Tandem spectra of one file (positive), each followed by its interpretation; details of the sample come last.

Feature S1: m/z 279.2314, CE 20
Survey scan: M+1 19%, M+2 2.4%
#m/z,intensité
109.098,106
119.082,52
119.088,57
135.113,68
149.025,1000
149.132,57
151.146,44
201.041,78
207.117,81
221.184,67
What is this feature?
Best ion formula, uncertain: C18H31O2+. Much of the strong signal is not assigned to this ion. Retention 109 s.

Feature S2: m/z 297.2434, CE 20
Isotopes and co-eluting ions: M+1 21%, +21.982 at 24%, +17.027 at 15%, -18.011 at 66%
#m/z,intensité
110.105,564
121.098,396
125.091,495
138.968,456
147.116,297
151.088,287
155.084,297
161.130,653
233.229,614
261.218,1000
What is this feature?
Best ion formula, uncertain: C18H33O3+. Another ion of the same compound would help confirm this. Much of the strong signal is not assigned to this ion. Retention 110 s.

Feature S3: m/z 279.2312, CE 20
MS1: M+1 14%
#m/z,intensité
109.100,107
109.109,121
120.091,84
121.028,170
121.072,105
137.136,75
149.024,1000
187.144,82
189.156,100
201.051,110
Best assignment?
Best ion formula, uncertain: C18H31O2+. A better scan would help confirm this. Much of the strong signal is not assigned to this ion. Retention 110 s.

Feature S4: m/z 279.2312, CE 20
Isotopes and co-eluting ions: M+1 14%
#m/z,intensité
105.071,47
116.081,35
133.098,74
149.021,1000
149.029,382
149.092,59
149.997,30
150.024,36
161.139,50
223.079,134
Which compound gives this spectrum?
Best ion formula, uncertain: C18H31O2+. A better scan would help confirm this. Much of the strong signal is not assigned to this ion. Retention 111 s.

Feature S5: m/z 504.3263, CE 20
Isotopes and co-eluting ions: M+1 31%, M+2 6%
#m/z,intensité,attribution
263.047,600,C13H12O4P+
319.106,375,
319.135,232,C17H22NO3P+•
320.106,104,C16H19NO4P+
375.172,1000,C21H28O4P+
376.178,178,C21H29O4P+•
431.234,470,C25H36O4P+ (C4H11N lost)
432.204,97,
432.257,182,
487.302,105,
What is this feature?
Best ion formula, uncertain: C29H47NO4P+. Confidence 0.75. Retention 111 s.

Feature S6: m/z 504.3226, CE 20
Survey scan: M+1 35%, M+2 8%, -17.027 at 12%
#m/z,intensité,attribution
263.029,191,
263.047,525,C13H12O4P+
319.113,476,
320.118,131,
375.172,1000,C21H28O4P+
376.173,451,
431.234,564,C25H36O4P+ (C4H11N lost)
432.241,146,C25H37O4P+•
458.296,244,C28H43O3P+•
487.290,159,
What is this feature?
[M+NH4]+ of C29H43O4P; best candidate, uncertain: CC(C)(C)c1cc2c(c(C(C)(C)C)c1)OP(=O)(O)Oc1c(cc(C(C)(C)C)cc1C(C)(C)C)C2. Confidence 0.58. Retention 112 s.
Structure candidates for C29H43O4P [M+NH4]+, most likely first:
- CC(C)(C)c1cc2c(c(C(C)(C)C)c1)OP(=O)(O)Oc1c(cc(C(C)(C)C)cc1C(C)(C)C)C2, p=58%
- none of these, p=42%

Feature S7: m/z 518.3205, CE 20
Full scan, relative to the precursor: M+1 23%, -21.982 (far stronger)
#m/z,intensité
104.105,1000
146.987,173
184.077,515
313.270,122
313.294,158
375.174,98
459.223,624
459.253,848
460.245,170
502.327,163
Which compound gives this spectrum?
Ion formula C24H50NNaO7P+; adduct and structure open. Much of the strong signal is not assigned to this ion. Retention 113 s.

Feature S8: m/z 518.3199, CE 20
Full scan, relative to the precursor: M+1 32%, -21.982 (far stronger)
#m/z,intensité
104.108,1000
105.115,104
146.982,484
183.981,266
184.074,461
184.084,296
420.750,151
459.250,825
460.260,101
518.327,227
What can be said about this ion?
Ion formula C24H50NNaO7P+; adduct and structure open. A better scan would help confirm this. Retention 114 s.

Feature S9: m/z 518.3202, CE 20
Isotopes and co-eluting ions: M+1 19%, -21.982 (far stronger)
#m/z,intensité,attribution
104.106,572,C5H14NO+
105.109,58,
125.001,122,
146.979,288,
174.158,56,
184.075,1000,C12H10NO+
353.208,104,
459.239,627,
460.246,51,C20H40NNaO7P+ (C4H10 lost)
Identity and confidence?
Ion formula C24H50NNaO7P+; adduct and structure open. Likely class: Glycerophospholipids. A better scan would help confirm this. Confidence 0.98. Retention 115 s.

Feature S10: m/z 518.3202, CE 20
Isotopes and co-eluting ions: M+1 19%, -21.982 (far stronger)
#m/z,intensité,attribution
104.099,167,
104.110,625,
105.112,53,
125.001,139,
146.987,108,
184.074,1000,
191.219,43,
313.284,39,
459.249,492,C21H41NaO7P+ (C3H9N lost)
What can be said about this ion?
Ion formula C24H50NNaO7P+; adduct and structure open. Likely class: Glycerophospholipids. A better scan would help confirm this. Confidence 0.98. Retention 116 s.

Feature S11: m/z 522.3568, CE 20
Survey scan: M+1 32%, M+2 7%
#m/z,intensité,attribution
125.001,59,
184.074,1000,C5H15NO4P+
What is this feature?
Ion formula C26H53NO7P+; adduct and structure open. Likely class: Glycerophospholipids. A better scan would help confirm this. Confidence 0.98. Retention 116 s.

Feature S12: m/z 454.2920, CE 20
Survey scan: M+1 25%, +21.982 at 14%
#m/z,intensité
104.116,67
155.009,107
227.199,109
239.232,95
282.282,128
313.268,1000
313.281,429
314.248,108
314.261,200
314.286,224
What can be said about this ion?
Ion formula C21H45NO7P+; adduct and structure open. A better scan would help confirm this. Retention 118 s.

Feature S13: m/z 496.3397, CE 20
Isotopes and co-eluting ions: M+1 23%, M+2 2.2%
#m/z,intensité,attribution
104.109,664,
105.114,59,
125.002,72,
166.063,34,
184.074,1000,C5H15NO4P+
185.076,80,
478.343,32,
479.317,32,
Best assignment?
Ion formula C24H51NO7P+; adduct and structure open. A better scan would help confirm this. Confidence 0.97. Retention 119 s.

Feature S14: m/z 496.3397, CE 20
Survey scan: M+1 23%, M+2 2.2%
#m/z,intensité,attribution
104.075,46,
104.097,100,
104.109,701,
125.000,148,C2H6O4P+
125.011,74,
166.063,81,C5H13NO3P+
184.074,1000,C5H15NO4P+
313.296,114,
437.404,113,
478.333,104,
Best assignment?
Ion formula C24H51NO7P+; adduct and structure open. Likely class: Glycerophospholipids. A better scan would help confirm this. Confidence 0.97. Retention 119 s.

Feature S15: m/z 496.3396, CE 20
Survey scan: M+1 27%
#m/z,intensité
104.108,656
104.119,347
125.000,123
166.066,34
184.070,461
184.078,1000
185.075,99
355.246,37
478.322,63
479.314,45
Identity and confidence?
Ion formula C24H51NO7P+; adduct and structure open. A better scan would help confirm this. Retention 120 s.

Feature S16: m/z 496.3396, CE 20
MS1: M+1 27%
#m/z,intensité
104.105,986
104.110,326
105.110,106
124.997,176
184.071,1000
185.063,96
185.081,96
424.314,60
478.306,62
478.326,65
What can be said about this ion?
Best ion formula, uncertain: C24H51NO7P+. A better scan would help confirm this. Much of the strong signal is not assigned to this ion. Retention 121 s.

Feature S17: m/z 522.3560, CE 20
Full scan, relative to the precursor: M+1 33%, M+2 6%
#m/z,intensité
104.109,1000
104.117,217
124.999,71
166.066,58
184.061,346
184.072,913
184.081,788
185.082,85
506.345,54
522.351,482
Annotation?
Ion formula C26H53NO7P+; adduct and structure open. Retention 125 s.

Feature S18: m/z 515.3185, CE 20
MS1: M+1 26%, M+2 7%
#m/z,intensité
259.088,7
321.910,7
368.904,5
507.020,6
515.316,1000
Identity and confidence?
Best ion formula, uncertain: C25H48NaO9+. Another ion of the same compound would help confirm this. Retention 125 s.

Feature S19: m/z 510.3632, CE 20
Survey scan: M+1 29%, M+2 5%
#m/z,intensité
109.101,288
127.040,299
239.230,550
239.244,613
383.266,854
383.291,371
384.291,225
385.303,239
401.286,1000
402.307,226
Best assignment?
Best ion formula, uncertain: C25H52NO9+. A better scan would help confirm this. Retention 125 s.

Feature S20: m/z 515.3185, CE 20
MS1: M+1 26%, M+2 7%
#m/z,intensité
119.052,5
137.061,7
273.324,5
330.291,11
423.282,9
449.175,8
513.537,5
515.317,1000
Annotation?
Best ion formula, uncertain: C25H48NaO9+. Another ion of the same compound would help confirm this. Retention 125 s.

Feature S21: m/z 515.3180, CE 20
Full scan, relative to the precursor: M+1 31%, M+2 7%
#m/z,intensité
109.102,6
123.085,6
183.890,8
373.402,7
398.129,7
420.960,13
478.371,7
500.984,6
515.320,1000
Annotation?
Best ion formula, uncertain: C25H48NaO9+. Another ion of the same compound would help confirm this. Retention 126 s.

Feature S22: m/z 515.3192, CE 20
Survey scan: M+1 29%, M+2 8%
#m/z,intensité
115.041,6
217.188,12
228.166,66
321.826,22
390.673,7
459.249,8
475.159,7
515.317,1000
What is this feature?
Best ion formula, uncertain: C25H48NaO9+. Another ion of the same compound would help confirm this. Retention 127 s.

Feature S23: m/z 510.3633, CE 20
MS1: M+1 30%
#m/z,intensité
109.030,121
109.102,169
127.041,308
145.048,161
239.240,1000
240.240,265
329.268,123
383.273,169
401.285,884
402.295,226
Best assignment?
Best ion formula, uncertain: C25H52NO9+. A better scan would help confirm this. Much of the strong signal is not assigned to this ion. Retention 127 s.

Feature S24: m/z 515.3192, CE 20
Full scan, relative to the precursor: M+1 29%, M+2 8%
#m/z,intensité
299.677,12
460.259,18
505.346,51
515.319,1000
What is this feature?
Best ion formula, uncertain: C25H48NaO9+. Another ion of the same compound would help confirm this. Retention 127 s.

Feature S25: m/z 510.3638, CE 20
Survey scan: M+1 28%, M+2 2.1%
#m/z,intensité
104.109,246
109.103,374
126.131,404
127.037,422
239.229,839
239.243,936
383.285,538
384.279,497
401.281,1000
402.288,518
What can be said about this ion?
Best ion formula, uncertain: C25H52NO9+. A better scan would help confirm this. Much of the strong signal is not assigned to this ion. Retention 127 s.

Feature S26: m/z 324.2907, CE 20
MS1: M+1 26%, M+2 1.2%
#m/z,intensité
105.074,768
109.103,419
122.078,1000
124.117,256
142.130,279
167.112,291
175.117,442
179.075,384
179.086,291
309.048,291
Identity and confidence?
Ion formula C20H38NO2+; adduct and structure open. A better scan would help confirm this. Much of the strong signal is not assigned to this ion. Retention 128 s.

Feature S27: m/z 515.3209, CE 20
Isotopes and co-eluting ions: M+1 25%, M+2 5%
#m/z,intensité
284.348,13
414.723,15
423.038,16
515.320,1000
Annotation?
Best ion formula, uncertain: C25H48NaO9+. Another ion of the same compound would help confirm this. Retention 128 s.

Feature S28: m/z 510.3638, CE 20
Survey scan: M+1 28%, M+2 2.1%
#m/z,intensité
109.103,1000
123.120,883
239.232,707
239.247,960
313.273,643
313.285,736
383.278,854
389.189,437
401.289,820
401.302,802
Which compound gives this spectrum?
Best ion formula, uncertain: C25H52NO9+. A better scan would help confirm this. Much of the strong signal is not assigned to this ion. Retention 128 s.

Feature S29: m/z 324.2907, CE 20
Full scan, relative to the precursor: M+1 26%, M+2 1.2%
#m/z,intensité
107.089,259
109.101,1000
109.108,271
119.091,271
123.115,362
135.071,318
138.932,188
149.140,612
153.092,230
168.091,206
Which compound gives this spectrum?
Ion formula C20H38NO2+; adduct and structure open. A better scan would help confirm this. Much of the strong signal is not assigned to this ion. Retention 128 s.

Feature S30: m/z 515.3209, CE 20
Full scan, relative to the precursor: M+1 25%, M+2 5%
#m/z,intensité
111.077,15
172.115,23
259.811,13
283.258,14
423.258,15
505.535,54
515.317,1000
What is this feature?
Best ion formula, uncertain: C25H48NaO9+. Another ion of the same compound would help confirm this. Retention 128 s.

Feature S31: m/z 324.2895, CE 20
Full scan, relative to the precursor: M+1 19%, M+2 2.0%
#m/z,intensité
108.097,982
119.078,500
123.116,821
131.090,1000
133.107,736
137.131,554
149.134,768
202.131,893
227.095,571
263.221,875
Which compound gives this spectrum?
Ion formula C20H38NO2+; adduct and structure open. Much of the strong signal is not assigned to this ion. Retention 129 s.

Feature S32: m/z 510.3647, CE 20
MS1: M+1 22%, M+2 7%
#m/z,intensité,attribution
104.110,57,
109.100,125,
184.075,189,C12H10NO+
239.236,1000,C16H31O+
313.278,502,C22H35N+•
383.273,279,
401.284,122,
403.299,73,
476.283,57,
492.349,78,
What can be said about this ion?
Best ion formula, uncertain: C25H52NO9+. A better scan would help confirm this. Confidence 0.70. Retention 129 s.

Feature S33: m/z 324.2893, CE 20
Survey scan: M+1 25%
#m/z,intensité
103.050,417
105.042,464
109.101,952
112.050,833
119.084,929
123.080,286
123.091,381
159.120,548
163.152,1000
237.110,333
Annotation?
Ion formula C20H38NO2+; adduct and structure open. A better scan would help confirm this. Much of the strong signal is not assigned to this ion. Retention 130 s.

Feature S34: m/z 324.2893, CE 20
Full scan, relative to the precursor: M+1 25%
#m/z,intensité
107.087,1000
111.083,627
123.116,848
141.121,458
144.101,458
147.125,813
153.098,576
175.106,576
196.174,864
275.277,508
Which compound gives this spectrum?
Best ion formula, uncertain: C20H38NO2+. Much of the strong signal is not assigned to this ion. Retention 130 s.

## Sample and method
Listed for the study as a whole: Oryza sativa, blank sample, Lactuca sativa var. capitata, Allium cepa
Instrument: Waters Xevo G2 Q-Tof
Run details: tissue: caryopsis; organism: Oryza sativa; cultivar: Tachisuzuka
Dataset: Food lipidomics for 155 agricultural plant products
